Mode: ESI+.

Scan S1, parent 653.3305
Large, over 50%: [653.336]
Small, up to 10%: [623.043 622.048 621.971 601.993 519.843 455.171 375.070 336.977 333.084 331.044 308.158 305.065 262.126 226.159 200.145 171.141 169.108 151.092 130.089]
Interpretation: Best ion formula, uncertain: C28H54NaO15+. This ion alone may not settle the call. RT 195 s.

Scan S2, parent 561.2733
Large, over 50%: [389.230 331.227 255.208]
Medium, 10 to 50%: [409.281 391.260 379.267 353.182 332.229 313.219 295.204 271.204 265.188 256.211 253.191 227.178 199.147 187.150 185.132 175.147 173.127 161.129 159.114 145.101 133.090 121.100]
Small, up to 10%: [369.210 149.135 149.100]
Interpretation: Low-mass fragments fit 145.101 C11H13+. RT 224 s.

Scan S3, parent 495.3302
Large, over 50%: [337.250 299.237 [C21H31O+] 281.224 126.021]
Medium, 10 to 50%: [462.265 355.262 319.240 317.241 282.224 255.210 [C19H27+] 253.195 [C19H25+] 241.195 [C18H25+] 227.144 [C16H19O+] 213.164 [C16H21+] 211.147 [C16H19+] 209.130 208.064 199.148 [C15H19+] 189.126 [C13H17O+] 185.132 [C14H17+] 173.130 [C13H17+] 171.117 [C13H15+] 161.133 159.117 [C12H15+] 157.101 [C12H13+] 147.116 [C11H15+] 145.102 107.086 [C8H11+]]
Interpretation: Best ion formula, uncertain: C28H47O7+. Estimated probability 0.52. RT 263 s.

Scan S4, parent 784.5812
Large, over 50%: [184.072 [C5H15NO4P+]]
Medium, 10 to 50%: [579.537 146.980]
Small, up to 10%: [784.579 [precursor] 782.214 782.174 781.174 726.513 726.473 725.516 725.466 603.503 602.515 [C38H68NO4+] 601.512 580.544 579.499 558.486 [C36H64NO3+] 378.910 310.933 226.951 216.923 206.892 200.953 185.079 [C9H13O4+] 184.029 158.967 146.940 135.005]
Interpretation: Likely formula C44H82NO8P ([M+H]+, ion C44H83NO8P+). Estimated probability 0.80. RT 543 s.

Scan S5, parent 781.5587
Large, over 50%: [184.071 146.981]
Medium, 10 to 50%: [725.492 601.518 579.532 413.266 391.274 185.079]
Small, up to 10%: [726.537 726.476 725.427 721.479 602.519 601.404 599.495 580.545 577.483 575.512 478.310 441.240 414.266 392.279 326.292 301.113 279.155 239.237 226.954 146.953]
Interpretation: Best ion formula, uncertain: C44H79NO8P+. What was isolated is the M+1 isotope of that ion. Estimated probability 0.88. RT 497 s.

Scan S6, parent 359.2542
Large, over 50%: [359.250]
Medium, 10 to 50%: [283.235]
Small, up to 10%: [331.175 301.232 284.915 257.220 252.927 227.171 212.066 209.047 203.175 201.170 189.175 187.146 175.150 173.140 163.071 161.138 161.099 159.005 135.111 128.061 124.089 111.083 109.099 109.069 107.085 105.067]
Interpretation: Low-mass fragments fit 161.138 C6H17N4O+, 107.085 C8H11+. RT 320 s.

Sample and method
Source given for the study: animalia
Mass spectrometer: maXis
Preparation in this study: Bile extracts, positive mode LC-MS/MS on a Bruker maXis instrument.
Material: bile
Method: positive mode LC-MS/MS, maXis
Data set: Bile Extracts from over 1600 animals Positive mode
